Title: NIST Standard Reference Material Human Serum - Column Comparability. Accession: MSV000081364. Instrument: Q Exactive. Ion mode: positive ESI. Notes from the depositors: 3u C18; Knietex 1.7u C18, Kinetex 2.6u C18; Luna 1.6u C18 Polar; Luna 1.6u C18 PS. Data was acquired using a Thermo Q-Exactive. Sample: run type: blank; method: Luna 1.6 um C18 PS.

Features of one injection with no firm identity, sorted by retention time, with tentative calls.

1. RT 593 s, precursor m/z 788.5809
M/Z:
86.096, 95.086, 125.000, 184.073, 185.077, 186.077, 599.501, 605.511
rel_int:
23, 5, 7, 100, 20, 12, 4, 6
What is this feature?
Tentative composition C43H83NO9P+.
Peak assignments: m/z 605.511 C38H69O5+ | m/z 184.073 C5H15NO4P+ | m/z 125.000 C2H6O4P+ | m/z 95.086 C7H11+ | m/z 86.096 C5H12N+

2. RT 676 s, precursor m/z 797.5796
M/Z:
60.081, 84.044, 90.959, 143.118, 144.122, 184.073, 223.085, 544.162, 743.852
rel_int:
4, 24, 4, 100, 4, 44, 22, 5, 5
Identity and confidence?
Tentatively the lipid PC 36:5 (C44H78NO8P, [M+NH4]+).
Peak assignments: m/z 223.085 C7H16N2O4P+ | m/z 184.073 C5H15NO4P+ | m/z 143.118 C7H15N2O+ | m/z 84.044 C4H6NO+

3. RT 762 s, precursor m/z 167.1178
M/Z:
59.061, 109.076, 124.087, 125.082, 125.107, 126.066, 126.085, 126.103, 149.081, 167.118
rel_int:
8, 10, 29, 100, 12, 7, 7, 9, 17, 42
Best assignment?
Tentative composition C9H15N2O+. The call may need more than this one scan.

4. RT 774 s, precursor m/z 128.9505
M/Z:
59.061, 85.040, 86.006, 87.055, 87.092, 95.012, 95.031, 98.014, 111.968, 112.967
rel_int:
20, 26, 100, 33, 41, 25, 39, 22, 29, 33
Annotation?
No confident formula. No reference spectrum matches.

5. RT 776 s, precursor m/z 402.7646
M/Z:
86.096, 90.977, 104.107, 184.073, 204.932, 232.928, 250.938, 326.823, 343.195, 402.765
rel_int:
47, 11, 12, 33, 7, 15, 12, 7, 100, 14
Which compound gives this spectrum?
No confident formula. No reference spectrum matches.

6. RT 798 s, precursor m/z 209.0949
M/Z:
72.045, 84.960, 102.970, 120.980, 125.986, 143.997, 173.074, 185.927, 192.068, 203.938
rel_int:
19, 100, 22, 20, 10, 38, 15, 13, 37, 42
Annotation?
Mass differences fit NH3 to 192.068, 2 H2O to 173.074. No confident formula. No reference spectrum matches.
